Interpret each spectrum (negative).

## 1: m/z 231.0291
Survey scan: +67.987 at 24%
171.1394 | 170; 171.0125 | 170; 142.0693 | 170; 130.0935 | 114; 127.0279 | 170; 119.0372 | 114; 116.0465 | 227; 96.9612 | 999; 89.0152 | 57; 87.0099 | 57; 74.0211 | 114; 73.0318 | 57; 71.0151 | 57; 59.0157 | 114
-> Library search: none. No formula scored well. Fragments with one fitting formula: 87.0099 C3H3O3-, 71.0151 C3H3O2-, 59.0157 C2H3O2-. tR 239 s.

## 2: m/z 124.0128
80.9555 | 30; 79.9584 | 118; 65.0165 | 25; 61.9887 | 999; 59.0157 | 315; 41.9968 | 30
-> Likely inorganic or metal-containing ion. tR 235 s.

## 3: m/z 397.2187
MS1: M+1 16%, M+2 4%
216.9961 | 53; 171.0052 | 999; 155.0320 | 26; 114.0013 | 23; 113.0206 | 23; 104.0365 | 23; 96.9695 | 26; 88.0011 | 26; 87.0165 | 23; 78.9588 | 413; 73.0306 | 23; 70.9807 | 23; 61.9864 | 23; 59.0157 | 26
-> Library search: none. Formula candidates: C18H38O5PS-, score 0.25. tR 242 s.

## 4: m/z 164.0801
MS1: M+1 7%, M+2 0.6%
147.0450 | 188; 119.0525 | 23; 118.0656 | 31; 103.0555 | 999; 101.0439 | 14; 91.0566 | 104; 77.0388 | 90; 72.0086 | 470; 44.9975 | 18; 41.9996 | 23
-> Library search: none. No formula scored well. tR 238 s.

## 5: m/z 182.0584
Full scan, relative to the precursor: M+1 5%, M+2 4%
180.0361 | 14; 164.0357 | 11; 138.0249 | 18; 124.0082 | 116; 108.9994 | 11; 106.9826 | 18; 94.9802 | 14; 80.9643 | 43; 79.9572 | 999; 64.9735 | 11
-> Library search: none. Formula candidates: C4H12N3O3S-, score 0.23. tR 236 s.

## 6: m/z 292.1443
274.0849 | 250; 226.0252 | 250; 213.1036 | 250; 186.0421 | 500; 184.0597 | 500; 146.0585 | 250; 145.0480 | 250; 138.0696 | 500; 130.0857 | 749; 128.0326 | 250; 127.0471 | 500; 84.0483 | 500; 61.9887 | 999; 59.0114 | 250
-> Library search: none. No formula scored well. tR 245 s.

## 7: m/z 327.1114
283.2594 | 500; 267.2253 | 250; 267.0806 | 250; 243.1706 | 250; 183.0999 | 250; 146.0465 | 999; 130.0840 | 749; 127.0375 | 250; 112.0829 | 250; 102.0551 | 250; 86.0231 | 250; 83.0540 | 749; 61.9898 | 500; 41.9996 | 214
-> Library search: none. No formula scored well. tR 242 s.

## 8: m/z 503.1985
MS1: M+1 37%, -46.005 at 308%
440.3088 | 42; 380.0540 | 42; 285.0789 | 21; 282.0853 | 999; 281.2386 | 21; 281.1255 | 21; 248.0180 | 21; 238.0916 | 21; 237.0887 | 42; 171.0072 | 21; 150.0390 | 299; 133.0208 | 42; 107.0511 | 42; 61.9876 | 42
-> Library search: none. Formula candidates: C20H31N4O11-, score 0.19. tR 247 s.

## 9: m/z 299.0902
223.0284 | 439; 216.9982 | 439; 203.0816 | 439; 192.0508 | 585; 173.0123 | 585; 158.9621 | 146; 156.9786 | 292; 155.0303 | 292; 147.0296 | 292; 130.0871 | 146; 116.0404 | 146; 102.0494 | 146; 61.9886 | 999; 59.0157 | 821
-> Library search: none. No formula scored well. Fragments with one fitting formula: 59.0157 C2H3O2-. tR 242 s.

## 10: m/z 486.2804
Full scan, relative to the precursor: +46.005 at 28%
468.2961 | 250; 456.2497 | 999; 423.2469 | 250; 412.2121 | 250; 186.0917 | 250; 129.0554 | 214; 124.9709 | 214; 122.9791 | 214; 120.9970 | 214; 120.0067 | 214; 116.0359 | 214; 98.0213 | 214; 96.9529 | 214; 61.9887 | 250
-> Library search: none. Formula candidates: C21H45NO9P-, score 0.28. Fragments with one fitting formula: 116.0359 C4H6NO3-. tR 236 s.

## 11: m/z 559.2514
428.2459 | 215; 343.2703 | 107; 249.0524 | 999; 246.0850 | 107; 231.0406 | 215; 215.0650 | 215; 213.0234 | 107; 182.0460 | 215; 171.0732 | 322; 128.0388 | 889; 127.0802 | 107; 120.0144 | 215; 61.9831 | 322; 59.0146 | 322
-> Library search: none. No formula scored well. Fragments with one fitting formula: 59.0146 C2H3O2-. The spectrum may be mixed. tR 237 s.

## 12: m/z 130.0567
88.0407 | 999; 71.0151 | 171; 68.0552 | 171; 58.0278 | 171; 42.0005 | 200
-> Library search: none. No formula scored well. tR 243 s.

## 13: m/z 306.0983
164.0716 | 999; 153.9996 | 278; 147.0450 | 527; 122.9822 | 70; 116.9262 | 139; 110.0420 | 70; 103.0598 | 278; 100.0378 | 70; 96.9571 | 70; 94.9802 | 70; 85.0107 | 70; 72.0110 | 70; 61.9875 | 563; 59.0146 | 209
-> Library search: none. No formula scored well. Fragments with one fitting formula: 72.0110 C2H2NO2-, 59.0146 C2H3O2-. tR 239 s.

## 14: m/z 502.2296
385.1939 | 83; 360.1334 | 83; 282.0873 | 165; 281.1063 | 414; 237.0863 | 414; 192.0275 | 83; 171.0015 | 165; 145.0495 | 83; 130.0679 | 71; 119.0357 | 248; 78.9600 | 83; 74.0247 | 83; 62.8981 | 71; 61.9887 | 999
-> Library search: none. No formula scored well. Fragments with one fitting formula: 130.0679 C9H8N-, 74.0247 C2H4NO2-. The spectrum may be mixed. tR 245 s.

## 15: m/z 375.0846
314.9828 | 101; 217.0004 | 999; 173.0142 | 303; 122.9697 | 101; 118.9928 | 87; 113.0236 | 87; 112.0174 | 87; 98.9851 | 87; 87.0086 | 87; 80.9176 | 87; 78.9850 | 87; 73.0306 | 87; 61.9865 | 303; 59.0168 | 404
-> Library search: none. No formula scored well. Fragments with one fitting formula: 87.0086 C3H3O3-, 73.0306 C3H5O2-. tR 240 s.

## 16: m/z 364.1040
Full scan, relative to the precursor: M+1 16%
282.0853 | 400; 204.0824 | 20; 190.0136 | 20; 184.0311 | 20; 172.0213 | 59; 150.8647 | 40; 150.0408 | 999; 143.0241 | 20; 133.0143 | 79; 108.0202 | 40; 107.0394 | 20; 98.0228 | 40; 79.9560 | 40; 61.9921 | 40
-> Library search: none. Formula candidates: C16H19N3O5P-, score 0.23. tR 247 s.

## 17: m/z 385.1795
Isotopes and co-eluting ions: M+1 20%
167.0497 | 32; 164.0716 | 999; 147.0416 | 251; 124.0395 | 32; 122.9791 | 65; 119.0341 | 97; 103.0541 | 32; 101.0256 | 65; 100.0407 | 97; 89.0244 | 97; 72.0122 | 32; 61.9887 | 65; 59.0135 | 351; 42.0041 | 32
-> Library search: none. Formula candidates: C18H29N2O5S-, score 0.10. Fragments with one fitting formula: 89.0244 C3H5O3-, 59.0135 C2H3O2-. tR 239 s.

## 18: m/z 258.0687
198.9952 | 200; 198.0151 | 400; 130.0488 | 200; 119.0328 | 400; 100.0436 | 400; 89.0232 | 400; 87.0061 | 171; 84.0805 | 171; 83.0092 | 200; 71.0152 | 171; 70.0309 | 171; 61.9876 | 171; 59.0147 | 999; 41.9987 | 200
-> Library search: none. No formula scored well. Fragments with one fitting formula: 71.0152 C3H3O2-, 70.0309 C3H4NO-, 59.0147 C2H3O2-. tR 246 s.

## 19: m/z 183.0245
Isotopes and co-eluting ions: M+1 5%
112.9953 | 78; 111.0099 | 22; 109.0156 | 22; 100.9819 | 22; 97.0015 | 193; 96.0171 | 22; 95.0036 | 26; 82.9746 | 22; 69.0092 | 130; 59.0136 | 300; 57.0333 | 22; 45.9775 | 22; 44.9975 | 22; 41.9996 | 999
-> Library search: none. Formula candidates: C7H7N2O2S-, score 0.53. Top candidate: [M-H]- of C7H8N2O2S. Assuming C7H7N2O2S-: main product ions: 69.0092 C2HN2O-, 59.0136 C2H3O2-, 41.9996 CNO-. tR 246 s.

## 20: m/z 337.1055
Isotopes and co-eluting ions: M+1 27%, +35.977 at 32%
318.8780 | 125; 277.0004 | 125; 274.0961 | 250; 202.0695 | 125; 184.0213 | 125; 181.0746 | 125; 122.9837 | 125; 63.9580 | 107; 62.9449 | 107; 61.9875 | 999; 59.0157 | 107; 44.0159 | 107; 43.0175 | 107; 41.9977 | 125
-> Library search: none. No formula scored well. Fragments with one fitting formula: 59.0157 C2H3O2-. tR 241 s.

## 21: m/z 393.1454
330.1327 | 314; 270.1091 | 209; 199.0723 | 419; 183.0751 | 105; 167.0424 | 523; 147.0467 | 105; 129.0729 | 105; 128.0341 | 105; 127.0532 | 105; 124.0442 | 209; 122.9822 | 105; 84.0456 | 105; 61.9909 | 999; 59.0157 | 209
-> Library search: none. No formula scored well. Fragments with one fitting formula: 59.0157 C2H3O2-. tR 239 s.

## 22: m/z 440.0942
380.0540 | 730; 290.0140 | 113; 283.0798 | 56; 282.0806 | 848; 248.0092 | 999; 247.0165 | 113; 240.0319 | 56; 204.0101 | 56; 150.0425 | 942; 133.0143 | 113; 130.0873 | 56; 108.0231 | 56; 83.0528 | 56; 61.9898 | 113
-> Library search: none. Formula candidates: C18H22N3O6S2-, score 0.22; C17H18N3O11-, score 0.19. tR 247 s.

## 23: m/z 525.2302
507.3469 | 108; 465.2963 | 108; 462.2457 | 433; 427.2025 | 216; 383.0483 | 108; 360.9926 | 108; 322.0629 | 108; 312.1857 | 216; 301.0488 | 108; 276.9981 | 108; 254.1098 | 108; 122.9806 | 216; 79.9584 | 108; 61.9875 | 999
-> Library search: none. No formula scored well. tR 238 s.

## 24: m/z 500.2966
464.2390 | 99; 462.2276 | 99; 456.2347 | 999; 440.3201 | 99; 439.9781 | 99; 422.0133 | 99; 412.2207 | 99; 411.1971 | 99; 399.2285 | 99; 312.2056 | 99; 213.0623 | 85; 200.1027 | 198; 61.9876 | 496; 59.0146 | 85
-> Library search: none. Formula candidates: C24H42N3O8-, score 0.28. Fragments with one fitting formula: 59.0146 C2H3O2-. tR 240 s.

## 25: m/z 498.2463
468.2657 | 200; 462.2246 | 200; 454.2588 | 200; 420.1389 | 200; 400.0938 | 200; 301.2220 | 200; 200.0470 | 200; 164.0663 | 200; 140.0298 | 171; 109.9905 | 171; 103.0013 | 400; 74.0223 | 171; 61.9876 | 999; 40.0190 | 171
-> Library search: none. No formula scored well. Neutral losses: CO2 to 454.2588. Fragments with one fitting formula: 40.0190 C2H2N-. tR 240 s.

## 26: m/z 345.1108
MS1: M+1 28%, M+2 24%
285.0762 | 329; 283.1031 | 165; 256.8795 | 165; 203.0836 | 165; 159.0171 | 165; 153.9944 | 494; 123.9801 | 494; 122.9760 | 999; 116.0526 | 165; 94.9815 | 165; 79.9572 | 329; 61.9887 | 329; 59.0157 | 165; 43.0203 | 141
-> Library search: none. Formula candidates: C14H21N2O6S-, score 0.20. Fragments with one fitting formula: 59.0157 C2H3O2-, 43.0203 C2H3O-. tR 240 s.

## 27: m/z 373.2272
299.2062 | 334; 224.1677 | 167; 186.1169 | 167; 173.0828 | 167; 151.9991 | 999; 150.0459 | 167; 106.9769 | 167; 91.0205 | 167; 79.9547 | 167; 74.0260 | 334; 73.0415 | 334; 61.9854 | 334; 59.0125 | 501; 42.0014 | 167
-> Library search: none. No formula scored well. Fragments with one fitting formula: 74.0260 C2H4NO2-, 73.0415 C2H5N2O-. tR 247 s.

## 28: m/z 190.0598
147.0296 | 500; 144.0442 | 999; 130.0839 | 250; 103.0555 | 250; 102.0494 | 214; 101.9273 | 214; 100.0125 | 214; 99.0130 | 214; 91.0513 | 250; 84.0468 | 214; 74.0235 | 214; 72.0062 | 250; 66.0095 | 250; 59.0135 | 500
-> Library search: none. No formula scored well. Fragments with one fitting formula: 84.0468 C4H6NO-, 59.0135 C2H3O2-. tR 242 s.

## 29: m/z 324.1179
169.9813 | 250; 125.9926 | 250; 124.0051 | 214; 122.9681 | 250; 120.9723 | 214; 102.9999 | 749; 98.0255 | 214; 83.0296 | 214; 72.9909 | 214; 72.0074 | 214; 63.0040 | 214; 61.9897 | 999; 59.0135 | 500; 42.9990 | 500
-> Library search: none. No formula scored well. Fragments with one fitting formula: 59.0135 C2H3O2-. tR 241 s.

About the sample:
Species: Haliotis discus hannai
MS platform: ABI Sciex 5600 TripleTOF
Method: negative ion mode, HILIC
Treatment: 31 °C acute heat for 3 hours
Material: hepatopancreas
Acclimation: 30 °C for 62 days
This injection: heat exposure: group H exposure to 31°C for 3hours; chromatography: HILIC; Acquity UPLC BEH Amide (100 x 2.1mm, 1.7µm)
Data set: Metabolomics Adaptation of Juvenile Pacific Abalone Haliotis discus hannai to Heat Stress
